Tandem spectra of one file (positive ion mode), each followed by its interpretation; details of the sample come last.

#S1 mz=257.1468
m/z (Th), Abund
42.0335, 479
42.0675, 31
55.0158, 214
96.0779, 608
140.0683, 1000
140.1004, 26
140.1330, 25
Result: Tentative composition C10H22N2NaO4+. Elutes at 5.6 min.
Peak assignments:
42.0335: C2H4N+
55.0158: CH4NaO+
96.0779: C4H11NNa+
140.0683: C5H11NNaO2+

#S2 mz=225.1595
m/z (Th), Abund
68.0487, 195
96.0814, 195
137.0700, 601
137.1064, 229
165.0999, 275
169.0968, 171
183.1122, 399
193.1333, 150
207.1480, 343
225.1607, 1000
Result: Tentatively Aspergillic acid, CCC(C)c1cnc(CC(C)C)c(=O)n1O (C12H20N2O2, [M+H]+). Elutes at 5.1 min.
Structure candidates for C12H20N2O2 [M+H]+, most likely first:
Aspergillic acid, CCC(C)c1cnc(CC(C)C)c(=O)n1O: 0.67
Neoaspergillic acid, CC(C)Cc1ncc(CC(C)C)[n+]([O-])c1O: 0.10
other: 0.23
Peak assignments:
68.0487: C4H6N+
96.0814: C6H10N+
137.0700: C7H9N2O+ (loss of C5H12O)
137.1064: C8H13N2+ (loss of C4H8O2)
169.0968: C8H13N2O2+ (loss of C4H8)
183.1122: C9H15N2O2+ (loss of C3H6)
193.1333: C11H17N2O+ (loss of CH4O)
207.1480: C12H19N2O+ (loss of H2O)
225.1607: precursor

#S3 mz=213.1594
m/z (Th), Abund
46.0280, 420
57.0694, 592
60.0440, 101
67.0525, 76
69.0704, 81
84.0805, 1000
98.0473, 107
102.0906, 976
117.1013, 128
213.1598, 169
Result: Likely formula C11H20N2O2 ([M+H]+, ion C11H21N2O2+). Elutes at 4.4 min.
Peak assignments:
46.0280: CH4NO+
57.0694: C4H9+
60.0440: C2H6NO+
69.0704: C5H9+
84.0805: C5H10N+
102.0906: C5H12NO+
117.1013: C5H13N2O+ (loss of C6H8O)
213.1598: precursor

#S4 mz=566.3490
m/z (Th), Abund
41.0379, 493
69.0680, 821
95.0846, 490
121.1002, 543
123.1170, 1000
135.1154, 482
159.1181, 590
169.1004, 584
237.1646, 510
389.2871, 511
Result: Tentative composition C31H52NO6S+. A better scan would help confirm this. Elutes at 6.6 min.
Peak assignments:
41.0379: C3H5+
95.0846: C7H11+
121.1002: C9H13+
123.1170: C9H15+
169.1004: C13H13+
237.1646: C18H21+

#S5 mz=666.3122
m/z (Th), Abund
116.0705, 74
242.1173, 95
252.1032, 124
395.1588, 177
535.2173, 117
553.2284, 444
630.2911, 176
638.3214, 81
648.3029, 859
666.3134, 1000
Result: Tentative composition C34H44N5O9+. A better scan would help confirm this. Elutes at 4.5 min.
Peak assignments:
116.0705: C5H10NO2+
242.1173: C15H16NO2+
395.1588: C22H23N2O5+
535.2173: C28H31N4O7+
553.2284: C28H33N4O8+
630.2911: C34H40N5O7+ (loss of 2 H2O)
648.3029: C34H42N5O8+ (loss of H2O)
666.3134: precursor

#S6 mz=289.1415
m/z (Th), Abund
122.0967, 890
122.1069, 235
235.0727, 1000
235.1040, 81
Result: Composition C15H22NaO4+; not identified further. Another ion of the same compound would help confirm this. Much of the strong signal is not assigned to this ion. Elutes at 6.5 min.

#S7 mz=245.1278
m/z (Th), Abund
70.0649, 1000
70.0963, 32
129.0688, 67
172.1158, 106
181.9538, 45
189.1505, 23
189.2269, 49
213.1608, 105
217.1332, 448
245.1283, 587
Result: Tentatively cyclo(L-Phe-D-Pro), O=C1NC(Cc2ccccc2)C(=O)N2CCCC12 or a related isomer (C14H16N2O2, [M+H]+). Elutes at 4.7 min.
Structure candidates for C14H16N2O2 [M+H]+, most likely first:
cyclo(L-Phe-D-Pro), O=C1NC(Cc2ccccc2)C(=O)N2CCCC12: 0.61
other: 0.39
Peak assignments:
70.0649: C4H8N+
129.0688: C10H9+
217.1332: C13H17N2O+ (loss of CO)
245.1283: precursor

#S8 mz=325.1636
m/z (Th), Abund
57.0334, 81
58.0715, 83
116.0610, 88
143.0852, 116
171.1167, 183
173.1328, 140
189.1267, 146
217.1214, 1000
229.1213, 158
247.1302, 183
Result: Likely formula C17H24O6 ([M+H]+, ion C17H25O6+). Elutes at 6.7 min.
Peak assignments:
57.0334: C3H5O+
143.0852: C11H11+
171.1167: C13H15+
173.1328: C13H17+
189.1267: C13H17O+
217.1214: C14H17O2+
229.1213: C15H17O2+ (loss of C2H8O4)

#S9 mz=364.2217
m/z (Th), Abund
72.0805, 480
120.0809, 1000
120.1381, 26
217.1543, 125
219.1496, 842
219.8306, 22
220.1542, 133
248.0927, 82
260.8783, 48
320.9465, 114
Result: Tentatively Val-Phe-Val, CC(C)C(N)C(=O)NC(Cc1ccccc1)C(=O)NC(C(=O)O)C(C)C or a related isomer (C19H29N3O4, [M+H]+). Class: Polypeptides. Elutes at 5.7 min.
Structure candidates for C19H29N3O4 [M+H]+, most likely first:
Phe-Val-Val, CC(C)C(NC(=O)C(NC(=O)C(N)Cc1ccccc1)C(C)C)C(=O)O: 0.30
Val-Phe-Val, CC(C)C(N)C(=O)NC(Cc1ccccc1)C(=O)NC(C(=O)O)C(C)C: 0.05
other: 0.65
Peak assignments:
72.0805: C4H10N+
120.0809: C8H10N+
217.1543: C10H21N2O3+
219.1496: C13H19N2O+

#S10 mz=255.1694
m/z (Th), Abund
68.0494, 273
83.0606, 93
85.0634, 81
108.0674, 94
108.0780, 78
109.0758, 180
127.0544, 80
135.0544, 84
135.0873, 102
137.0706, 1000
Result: Small ions: 109.0758 C6H9N2+, 83.0606 C4H7N2+, 68.0494 C4H6N+. Formula candidates: C13H23N2O3+ 0.42. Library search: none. Elutes at 6.0 min.

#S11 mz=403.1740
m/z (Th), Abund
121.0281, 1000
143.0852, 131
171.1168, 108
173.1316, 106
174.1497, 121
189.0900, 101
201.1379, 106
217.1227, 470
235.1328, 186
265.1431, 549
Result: Likely formula C22H26O7 ([M+H]+, ion C22H27O7+). Elutes at 6.2 min.
Structure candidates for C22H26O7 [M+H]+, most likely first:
dideacetyl astellolide B, CC1(CO)CCCC2(CO)C3=C(CC(OC(=O)c4ccc(O)cc4)C12)C(=O)OC3: 0.46
other: 0.54
Peak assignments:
121.0281: C7H5O2+
143.0852: C11H11+
171.1168: C13H15+
173.1316: C13H17+
189.0900: C12H13O2+
217.1227: C14H17O2+
235.1328: C14H19O3+
265.1431: C15H21O4+

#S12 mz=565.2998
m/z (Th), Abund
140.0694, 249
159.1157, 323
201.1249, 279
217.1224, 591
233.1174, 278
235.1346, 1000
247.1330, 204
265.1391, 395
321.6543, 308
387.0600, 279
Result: Small ions: 159.1157 C12H15+. No formula scored well. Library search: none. Elutes at 5.3 min.

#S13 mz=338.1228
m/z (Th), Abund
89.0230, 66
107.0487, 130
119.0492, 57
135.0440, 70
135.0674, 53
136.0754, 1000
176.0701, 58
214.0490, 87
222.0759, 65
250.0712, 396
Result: Likely formula C16H19NO7 ([M+H]+, ion C16H20NO7+). Class: Carboxylic acids and derivatives. Elutes at 5.5 min.
Peak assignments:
89.0230: C3H5O3+
107.0487: C7H7O+
119.0492: C8H7O+
135.0440: C8H7O2+
136.0754: C8H10NO+
176.0701: C10H10NO2+
222.0759: C11H12NO4+
250.0712: C12H12NO5+ (loss of C4H8O2)

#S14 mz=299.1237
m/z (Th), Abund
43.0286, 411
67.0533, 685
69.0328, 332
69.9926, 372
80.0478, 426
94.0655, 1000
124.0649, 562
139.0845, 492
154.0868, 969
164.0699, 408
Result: Small ions: 154.0868 C8H12NO2+, 94.0655 C6H8N+, 67.0533 C5H7+. No formula scored well. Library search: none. Elutes at 5.5 min.

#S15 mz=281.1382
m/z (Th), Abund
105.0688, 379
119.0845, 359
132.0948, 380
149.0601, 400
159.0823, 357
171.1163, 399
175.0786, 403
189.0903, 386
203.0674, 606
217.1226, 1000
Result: Likely formula C15H20O5 ([M+H]+, ion C15H21O5+). Class: Prenol lipids. Elutes at 6.1 min.
Structure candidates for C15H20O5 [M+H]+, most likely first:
CC(C)C1CCC2=C(C(=O)OC2)C1C=C(CO)C(=O)O: 0.07
Koningic acid, CC(C)C1CCC2(CO2)C2C(=O)OCC(C(=O)O)=CC12: 0.05
other: 0.88
Peak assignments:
105.0688: C8H9+
119.0845: C9H11+
149.0601: C9H9O2+
171.1163: C13H15+
189.0903: C12H13O2+ (loss of C3H8O3)
217.1226: C14H17O2+ (loss of CH2O2 + H2O)

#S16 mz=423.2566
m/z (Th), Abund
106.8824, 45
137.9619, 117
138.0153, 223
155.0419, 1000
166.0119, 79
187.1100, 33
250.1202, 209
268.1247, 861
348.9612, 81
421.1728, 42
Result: Likely formula C19H36N4O5 ([M+Na]+, ion C19H36N4NaO5+). Class: Polypeptides. Another ion of the same compound would help confirm this. Elutes at 6.1 min.
Peak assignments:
138.0153: C4H5NNaO3+
155.0419: C4H8N2NaO3+

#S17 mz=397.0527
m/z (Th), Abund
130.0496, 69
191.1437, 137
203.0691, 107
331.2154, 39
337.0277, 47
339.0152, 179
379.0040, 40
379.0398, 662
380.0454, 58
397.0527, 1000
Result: Tentative composition C18H14NaO9+. A better scan would help confirm this. Elutes at 5.1 min.
Peak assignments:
203.0691: C12H11O3+
379.0398: C18H12NaO8+ (loss of H2O)
397.0527: precursor

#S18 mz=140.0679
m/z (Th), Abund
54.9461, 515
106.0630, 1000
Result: Tentative composition C5H11NNaO2+. A better scan would help confirm this. Elutes at 6.3 min.

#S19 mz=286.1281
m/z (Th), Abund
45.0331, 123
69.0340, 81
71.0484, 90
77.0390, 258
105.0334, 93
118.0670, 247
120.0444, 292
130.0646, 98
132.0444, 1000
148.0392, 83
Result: Formula candidates: C13H20NO6+ 0.75. If C13H20NO6+: assigned ions: 148.0392 C8H6NO2+, 132.0444 C8H6NO+, 130.0646 C9H8N+, 120.0444 C7H6NO+, 105.0334 C7H5O+, 77.0390 C6H5+, 71.0484 C4H7O+, 69.0340 C4H5O+, 45.0331 C2H5O+. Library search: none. Elutes at 5.2 min.

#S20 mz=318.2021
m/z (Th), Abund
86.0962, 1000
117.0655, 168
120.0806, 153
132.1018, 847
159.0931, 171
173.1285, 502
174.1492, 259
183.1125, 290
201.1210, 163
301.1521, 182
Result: Likely formula C14H27N3O5 ([M+H]+, ion C14H28N3O5+). Class: Carboxylic acids and derivatives. Elutes at 4.6 min.
Structure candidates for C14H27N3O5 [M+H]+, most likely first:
Ser-Leu-Val, CC(C)CC(NC(=O)C(N)CO)C(=O)NC(C(=O)O)C(C)C: 0.15
Val-Ser-Leu, CC(C)CC(NC(=O)C(CO)NC(=O)C(N)C(C)C)C(=O)O: 0.10
Ser-Ile-Val, CCC(C)C(NC(=O)C(N)CO)C(=O)NC(C(=O)O)C(C)C: 0.09
Val-Ser-Ile, CCC(C)C(NC(=O)C(CO)NC(=O)C(N)C(C)C)C(=O)O: 0.08
Leu-Ser-Val, CC(C)CC(N)C(=O)NC(CO)C(=O)NC(C(=O)O)C(C)C: 0.07
other: 0.51
Peak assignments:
86.0962: C5H12N+
117.0655: C4H9N2O2+
120.0806: C8H10N+
132.1018: C6H14NO2+
173.1285: C8H17N2O2+
174.1492: C9H20NO2+
183.1125: C9H15N2O2+

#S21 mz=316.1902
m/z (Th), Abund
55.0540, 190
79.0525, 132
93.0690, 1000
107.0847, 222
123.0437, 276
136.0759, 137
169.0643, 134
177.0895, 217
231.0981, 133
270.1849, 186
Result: Likely formula C19H25NO3 ([M+H]+, ion C19H26NO3+). Elutes at 5.5 min.
Peak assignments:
55.0540: C4H7+
93.0690: C7H9+
107.0847: C8H11+
123.0437: C7H7O2+
136.0759: C8H10NO+
169.0643: C12H9O+
270.1849: C18H24NO+ (loss of CH2O2)

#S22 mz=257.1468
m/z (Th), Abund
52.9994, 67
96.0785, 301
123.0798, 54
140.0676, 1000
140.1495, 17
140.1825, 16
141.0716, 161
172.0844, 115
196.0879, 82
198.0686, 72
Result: Tentative composition C10H22N2NaO4+. A better scan would help confirm this. Elutes at 6.3 min.
Peak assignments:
52.9994: CH2NaO+
96.0785: C4H11NNa+
123.0798: C8H11O+
140.0676: C5H11NNaO2+

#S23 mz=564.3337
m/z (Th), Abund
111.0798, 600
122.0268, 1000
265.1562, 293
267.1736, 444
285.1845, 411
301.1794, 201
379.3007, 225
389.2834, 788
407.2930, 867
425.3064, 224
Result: No formula scored well. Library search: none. Elutes at 6.7 min.

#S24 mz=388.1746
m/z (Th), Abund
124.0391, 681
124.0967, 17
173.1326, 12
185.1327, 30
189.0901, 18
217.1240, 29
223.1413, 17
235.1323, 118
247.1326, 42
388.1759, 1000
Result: Tentative composition C21H26NO6+. Elutes at 5.6 min.
Peak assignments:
124.0391: C6H6NO2+
185.1327: C14H17+
235.1323: C14H19O3+
247.1326: C15H19O3+
388.1759: precursor

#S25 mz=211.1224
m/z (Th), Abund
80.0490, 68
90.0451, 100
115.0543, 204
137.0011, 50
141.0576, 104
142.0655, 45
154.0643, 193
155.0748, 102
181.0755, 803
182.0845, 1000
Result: Tentatively 1-propyl-9H-pyrido[3,4-b]indole, CCCc1nccc2c1[nH]c1ccccc12 (C14H14N2, [M+H]+). Elutes at 5.1 min.
Structure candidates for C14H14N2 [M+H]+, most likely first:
1-propyl-9H-pyrido[3,4-b]indole, CCCc1nccc2c1[nH]c1ccccc12: 0.64
other: 0.36
Peak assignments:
80.0490: C5H6N+
115.0543: C9H7+ (loss of C5H8N2)
141.0576: C10H7N+•
142.0655: C10H8N+ (loss of C4H7N)
154.0643: C11H8N+ (loss of C3H7N)
181.0755: C12H9N2+ (loss of C2H6)
182.0845: C12H10N2+•

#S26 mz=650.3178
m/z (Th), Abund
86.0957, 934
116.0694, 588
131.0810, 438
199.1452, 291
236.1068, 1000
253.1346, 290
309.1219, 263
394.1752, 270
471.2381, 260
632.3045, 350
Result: Mass differences fit H2O to 632.3045. Small ions: 131.0810 C5H11N2O2+, 86.0957 C5H12N+. Possible markers: 86.0957 (leucine or isoleucine immonium). No formula scored well. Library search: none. Elutes at 6.1 min.

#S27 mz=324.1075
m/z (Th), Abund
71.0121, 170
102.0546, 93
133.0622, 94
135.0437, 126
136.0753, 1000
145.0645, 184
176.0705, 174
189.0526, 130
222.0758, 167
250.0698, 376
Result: Likely formula C15H17NO7 ([M+H]+, ion C15H18NO7+). Class: Carboxylic acids and derivatives. Elutes at 4.8 min.
Structure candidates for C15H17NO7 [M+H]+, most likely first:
CCOC(=O)C1OC1C(=O)NC(Cc1ccc(O)cc1)C(=O)O: 0.10
other: 0.90
Peak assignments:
71.0121: C3H3O2+
102.0546: C4H8NO2+
135.0437: C8H7O2+
136.0753: C8H10NO+
145.0645: C10H9O+
176.0705: C10H10NO2+
222.0758: C11H12NO4+
250.0698: C12H12NO5+ (loss of C3H6O2)

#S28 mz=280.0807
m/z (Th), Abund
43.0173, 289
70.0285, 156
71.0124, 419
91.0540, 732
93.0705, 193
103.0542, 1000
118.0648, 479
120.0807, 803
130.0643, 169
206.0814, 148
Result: Likely formula C13H13NO6 ([M+H]+, ion C13H14NO6+). Class: Carboxylic acids and derivatives. A better scan would help confirm this. Elutes at 4.2 min.
Structure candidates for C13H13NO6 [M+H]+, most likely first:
O=C(O)C(Cc1ccccc1)NC(=O)C1OC1C(=O)O: 0.35
O=C(CC(=O)C(=O)O)NC(Cc1ccccc1)C(=O)O (in silico): 0.03
other: 0.62
Peak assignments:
43.0173: C2H3O+
70.0285: C3H4NO+
71.0124: C3H3O2+
91.0540: C7H7+
93.0705: C7H9+
103.0542: C8H7+
118.0648: C8H8N+
120.0807: C8H10N+
130.0643: C9H8N+
206.0814: C11H12NO3+ (loss of C2H2O3)

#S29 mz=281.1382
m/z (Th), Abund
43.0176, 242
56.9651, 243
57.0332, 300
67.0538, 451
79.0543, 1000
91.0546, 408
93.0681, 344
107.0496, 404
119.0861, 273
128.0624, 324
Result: Likely formula C15H20O5 ([M+H]+, ion C15H21O5+). Elutes at 4.9 min.
Structure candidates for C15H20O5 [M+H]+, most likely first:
Artemisitene, C=C1C(=O)OC2OC3(C)CCC4C(C)CCC1C24OO3: 0.19
other: 0.81
Peak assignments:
43.0176: C2H3O+
57.0332: C3H5O+
67.0538: C5H7+
79.0543: C6H7+
91.0546: C7H7+
107.0496: C7H7O+
119.0861: C9H11+
128.0624: C10H8+•

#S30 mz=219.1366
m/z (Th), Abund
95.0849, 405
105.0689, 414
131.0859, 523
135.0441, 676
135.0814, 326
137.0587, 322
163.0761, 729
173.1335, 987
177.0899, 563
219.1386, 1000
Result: Tentative composition C14H19O2+. Another ion of the same compound would help confirm this. Elutes at 6.3 min.
Peak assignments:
95.0849: C7H11+
105.0689: C8H9+
131.0859: C10H11+ (loss of C4H8O2)
135.0441: C8H7O2+ (loss of C6H12)
137.0587: C8H9O2+ (loss of C6H10)
177.0899: C11H13O2+ (loss of C3H6)
219.1386: precursor

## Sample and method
Sample origin: Aspergillus section Flavi
MS platform: Agilent Quadrupole Time-of-Flight LC/MS
Material: agar culture plugs
Medium: Czapek yeast agar (CYA)
Extract: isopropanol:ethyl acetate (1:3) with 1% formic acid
Time: 7 days
Data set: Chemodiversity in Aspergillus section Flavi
